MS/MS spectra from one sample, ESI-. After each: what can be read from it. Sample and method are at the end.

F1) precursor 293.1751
> 188.940	9
> 220.147	67 "C14H20O2-•"
> 221.154	100 "C14H21O2- (C3H4O2 lost)"
> 222.158	20
> 236.105	57 "C13H16O4-•"
> 237.108	14
ID: Tentatively CC(C)(C)C1=CC(O)(CCC(=O)O)C=C(C(C)(C)C)C1=O or a related isomer (C17H26O4, [M-H]-). (p = 0.51). Observed at 5.3 min.
Possible structures for C17H26O4 [M-H]- (probability): CC(C)(C)C1=CC(O)(CCC(=O)O)C=C(C(C)(C)C)C1=O (43%) | 2-(3,5-ditert-butyl-4-hydroxyphenoxy)propanoic acid, CC(Oc1cc(C(C)(C)C)c(O)c(C(C)(C)C)c1)C(=O)O (10%) | none of these (47%)

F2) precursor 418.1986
> 127.052	12 "C5H7N2O2-"
> 148.064	14 "C8H8N2O-•"
> 163.087	37
> 174.068	18 "C9H8N3O-"
> 190.097	51 "C8H10N6-•"
> 191.100	28
> 199.101	16 "C13H13NO-•"
> 201.113	15
> 252.095	11
> 310.131	25 "C16H16N5O2- (C6H8N2 lost)"
> 418.200	100 "precursor"
ID: C22H24N7O2-; most likely C22H25N7O2 as [M-H]-. No structure assigned. (p = 0.74). Observed at 5.3 min.

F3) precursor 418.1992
> 148.065	14 "C8H8N2O-•"
> 163.086	45 "C7H9N5-•"
> 190.099	100 "C10H12N3O-"
> 191.102	13
> 199.096	12
> 201.112	12 "C6H13N6O2-"
> 252.091	16 "C15H12N2O2-•"
> 378.865	10
> 418.200	59 "precursor"
ID: C22H24N7O2-; most likely C22H25N7O2 as [M-H]-. No structure assigned. (p = 0.75). Observed at 5.4 min.

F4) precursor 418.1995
> 163.087	69 "C7H9N5-•"
> 189.089	12 "C8H9N6-"
> 190.100	77 "C12H14O2-•"
> 199.100	11 "C13H13NO-•"
> 200.106	9
> 201.114	12 "C11H13N4-"
> 218.092	8 "C9H10N6O-•"
> 310.133	22
> 312.912	13
> 347.170	8
> 400.871	11
> 418.200	100 "precursor"
ID: C22H24N7O2-; most likely C22H25N7O2 as [M-H]-. No structure assigned. (p = 0.73). Observed at 5.4 min.

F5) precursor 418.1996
> 163.087	41 "C9H11N2O-"
> 188.936	16
> 189.090	8 "C8H9N6-"
> 190.098	60 "C10H12N3O-"
> 218.090	14
> 252.094	8
> 294.902	7
> 310.129	26
> 311.133	8
> 418.199	100 "precursor"
ID: C22H24N7O2-; most likely C22H25N7O2 as [M-H]-. No structure assigned. (p = 0.72). Observed at 5.4 min.

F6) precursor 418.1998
> 163.088	74 "C9H11N2O-"
> 165.107	10
> 190.098	80 "C8H10N6-•"
> 199.098	12
> 200.106	9
> 201.116	29 "C13H15NO-•"
> 218.092	12 "C9H10N6O-•"
> 252.088	19 "C13H10N5O- (C9H14N2O lost)"
> 294.908	16
> 312.916	10
> 378.871	12
> 418.200	100 "precursor"
ID: C22H24N7O2-; most likely C22H25N7O2 as [M-H]-. No structure assigned. (p = 0.73). Observed at 5.4 min.

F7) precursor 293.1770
> 188.939	7
> 220.148	75 "C14H20O2-•"
> 221.154	100 "C14H21O2- (C3H4O2 lost)"
> 222.159	21
> 236.105	96 "C13H16O4-•"
> 237.109	11
ID: Tentatively CC(C)(C)C1=CC(O)(CCC(=O)O)C=C(C(C)(C)C)C1=O or a related isomer (C17H26O4, [M-H]-). (p = 0.51). Observed at 5.4 min.
Possible structures for C17H26O4 [M-H]- (probability): CC(C)(C)C1=CC(O)(CCC(=O)O)C=C(C(C)(C)C)C1=O (44%) | 2-(3,5-ditert-butyl-4-hydroxyphenoxy)propanoic acid, CC(Oc1cc(C(C)(C)C)c(O)c(C(C)(C)C)c1)C(=O)O (10%) | none of these (46%)

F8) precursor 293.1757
> 192.114	5
> 220.147	55 "C14H20O2-•"
> 221.154	100 "C14H21O2- (C3H4O2 lost)"
> 222.157	18
> 236.105	70 "C13H16O4-•"
> 237.109	10
ID: Tentatively CC(C)(C)C1=CC(O)(CCC(=O)O)C=C(C(C)(C)C)C1=O or a related isomer (C17H26O4, [M-H]-). (p = 0.51). Observed at 5.5 min.
Possible structures for C17H26O4 [M-H]- (probability): CC(C)(C)C1=CC(O)(CCC(=O)O)C=C(C(C)(C)C)C1=O (44%) | 2-(3,5-ditert-butyl-4-hydroxyphenoxy)propanoic acid, CC(Oc1cc(C(C)(C)C)c(O)c(C(C)(C)C)c1)C(=O)O (10%) | none of these (46%)

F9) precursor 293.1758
> 188.940	6
> 220.147	52 "C14H20O2-•"
> 221.154	100 "C14H21O2- (C3H4O2 lost)"
> 222.157	18
> 236.105	42 "C13H16O4-•"
> 237.106	9
ID: Tentatively CC(C)(C)C1=CC(O)(CCC(=O)O)C=C(C(C)(C)C)C1=O or a related isomer (C17H26O4, [M-H]-). (p = 0.51). Observed at 5.5 min.
Possible structures for C17H26O4 [M-H]- (probability): CC(C)(C)C1=CC(O)(CCC(=O)O)C=C(C(C)(C)C)C1=O (44%) | 2-(3,5-ditert-butyl-4-hydroxyphenoxy)propanoic acid, CC(Oc1cc(C(C)(C)C)c(O)c(C(C)(C)C)c1)C(=O)O (10%) | none of these (46%)

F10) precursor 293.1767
> 188.938	7
> 220.147	46 "C14H20O2-•"
> 221.154	100 "C14H21O2- (C3H4O2 lost)"
> 222.156	10
> 236.106	54 "C13H16O4-•"
> 237.111	11
ID: Tentatively CC(C)(C)C1=CC(O)(CCC(=O)O)C=C(C(C)(C)C)C1=O or a related isomer (C17H26O4, [M-H]-). (p = 0.51). Observed at 5.5 min.
Possible structures for C17H26O4 [M-H]- (probability): CC(C)(C)C1=CC(O)(CCC(=O)O)C=C(C(C)(C)C)C1=O (44%) | 2-(3,5-ditert-butyl-4-hydroxyphenoxy)propanoic acid, CC(Oc1cc(C(C)(C)C)c(O)c(C(C)(C)C)c1)C(=O)O (10%) | none of these (46%)

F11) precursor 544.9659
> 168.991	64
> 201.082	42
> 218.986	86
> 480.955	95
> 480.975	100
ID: Reads as inorganic or metal-containing ion. This scan alone may not settle the call. (p = 0.78). Observed at 6.7 min.

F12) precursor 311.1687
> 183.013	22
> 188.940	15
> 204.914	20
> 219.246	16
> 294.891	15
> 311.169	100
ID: Ion formula C17H27O3S-; adduct and structure open. This scan alone may not settle the call. Observed at 6.9 min.

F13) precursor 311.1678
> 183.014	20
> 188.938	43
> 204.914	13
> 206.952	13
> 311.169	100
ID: C17H27O3S-; most likely C17H28O3S as [M-H]-. No structure assigned. Observed at 7.0 min.

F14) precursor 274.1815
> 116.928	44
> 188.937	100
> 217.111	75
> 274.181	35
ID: Tentative composition C17H24NO2-. Much of the strong signal is not assigned to this ion. Observed at 7.0 min.

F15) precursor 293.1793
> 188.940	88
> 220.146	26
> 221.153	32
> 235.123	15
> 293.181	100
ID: Ion formula C14H29O4S-; adduct and structure open. This scan alone may not settle the call. Observed at 7.2 min.

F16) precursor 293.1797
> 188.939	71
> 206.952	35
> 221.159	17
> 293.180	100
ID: Ion formula C14H29O4S-; adduct and structure open. This scan alone may not settle the call. Observed at 7.2 min.

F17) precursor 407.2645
> 152.967	9
> 389.254	100 "C20H37O7- (H2O lost)"
> 390.255	16
> 391.243	7
> 391.264	6
> 407.265	25 "precursor"
ID: Tentative composition C20H39O8-. This scan alone may not settle the call. (p = 0.80). Observed at 8.3 min.

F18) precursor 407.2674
> 389.255	100 "C20H37O7- (H2O lost)"
> 390.257	34
> 391.230	9
> 407.267	54 "precursor"
ID: Tentative composition C20H39O8-. This scan alone may not settle the call. (p = 0.80). Observed at 8.4 min.

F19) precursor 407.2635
> 389.255	100 "C20H37O7- (H2O lost)"
> 390.256	22
> 407.265	24 "precursor"
ID: Tentative composition C20H39O8-. This scan alone may not settle the call. (p = 0.80). Observed at 8.4 min.

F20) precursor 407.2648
> 152.967	4 "C2HO8-"
> 370.332	5
> 389.255	100 "C20H37O7- (H2O lost)"
> 390.257	31
> 391.234	6 "C19H35O8- (CH4 lost)"
> 407.267	36 "precursor"
ID: Tentative composition C20H39O8-. This scan alone may not settle the call. (p = 0.80). Observed at 8.5 min.

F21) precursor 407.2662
> 152.969	6 "C2HO8-"
> 389.254	100 "C20H37O7- (H2O lost)"
> 390.206	7
> 390.257	43
> 391.265	8
> 407.264	52 "precursor"
ID: Tentative composition C20H39O8-. This scan alone may not settle the call. (p = 0.80). Observed at 8.5 min.

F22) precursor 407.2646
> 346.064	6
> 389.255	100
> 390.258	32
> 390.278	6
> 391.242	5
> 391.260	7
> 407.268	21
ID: Tentative composition C24H39O3S-. This scan alone may not settle the call. Observed at 8.5 min.

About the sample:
Instrument: Bruker timsTOF
Study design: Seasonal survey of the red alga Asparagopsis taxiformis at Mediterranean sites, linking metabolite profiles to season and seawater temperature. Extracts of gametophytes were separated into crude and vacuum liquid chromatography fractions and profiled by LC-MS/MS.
Run type: blank
Data set: Seasonal Signatures in Asparagopsis taxiformis (Rhodophyta) Holobiont: Linking Epiphytic Microbial Communities, Metabolite Profiles, and Bioactivity
